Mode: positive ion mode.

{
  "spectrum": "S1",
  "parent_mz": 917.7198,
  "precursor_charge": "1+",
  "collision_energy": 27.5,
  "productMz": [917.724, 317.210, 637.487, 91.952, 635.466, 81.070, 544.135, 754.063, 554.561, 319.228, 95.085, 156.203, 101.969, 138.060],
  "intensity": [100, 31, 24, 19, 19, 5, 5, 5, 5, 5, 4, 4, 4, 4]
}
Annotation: Best ion formula, uncertain: C57H98NaO7+. RT 18.1 min.
Peak formulas, by exact mass: 81.070 C6H9+; 95.085 C7H11+; 319.228 C20H31O3+; 917.724 C57H98NaO7+ precursor

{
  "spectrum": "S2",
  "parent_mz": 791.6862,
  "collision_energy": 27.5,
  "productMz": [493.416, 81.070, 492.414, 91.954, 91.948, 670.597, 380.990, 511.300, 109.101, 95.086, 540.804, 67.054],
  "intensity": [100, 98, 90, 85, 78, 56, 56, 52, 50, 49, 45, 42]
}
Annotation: Best ion formula, uncertain: C48H91N2O6+. Another ion of the same compound would help confirm this. Confidence 0.72. RT 18.1 min.
Peak formulas, by exact mass: 67.054 C5H7+; 81.070 C6H9+; 95.086 C7H11+; 109.101 C8H13+; 493.416 C30H55NO4+•; 670.597 C40H80NO6+

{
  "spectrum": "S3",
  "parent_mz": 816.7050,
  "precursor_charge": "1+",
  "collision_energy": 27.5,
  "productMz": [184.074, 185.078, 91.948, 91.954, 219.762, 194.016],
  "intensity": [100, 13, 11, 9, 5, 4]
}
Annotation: Probably SM 42:1;O2, C47H95N2O6P, as [M+H]+. The selected precursor is its M+1 isotope peak. Confidence 0.82. RT 18.1 min.

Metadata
Organism or sample type: Mus musculus
Acquired on: Thermo Q Exactive Orbitrap
Treatment: vehicle
Medium: high-fat diet
Material: blood plasma
This injection: chromatography: Reversed phase; Thermo Acclaim C30 (150 x 2.1mm,3um); diet: HFD
Data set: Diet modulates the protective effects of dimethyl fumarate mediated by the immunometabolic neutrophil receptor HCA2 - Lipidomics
